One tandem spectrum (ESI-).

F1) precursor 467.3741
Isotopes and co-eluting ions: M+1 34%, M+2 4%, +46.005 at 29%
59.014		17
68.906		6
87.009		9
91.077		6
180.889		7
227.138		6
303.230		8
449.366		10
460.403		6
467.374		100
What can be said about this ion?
Best ion formula, uncertain: C28H51O5-. A better scan would help confirm this. Eluted at 3.9 min. Energy setting: 30.

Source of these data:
Organism: Caenorhabditis elegans
Acquired on: Thermo Orbitrap ID-X Tribrid
Study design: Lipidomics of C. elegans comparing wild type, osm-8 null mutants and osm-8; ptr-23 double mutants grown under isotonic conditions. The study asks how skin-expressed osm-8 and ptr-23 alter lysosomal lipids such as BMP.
This injection: genotype: wild type; medium: NGM plates with OP50, 51 mM NaCl; method: negative mode lipidomics, C18; time: day 1 adult; material: whole worms (day 1 adults)
Dataset: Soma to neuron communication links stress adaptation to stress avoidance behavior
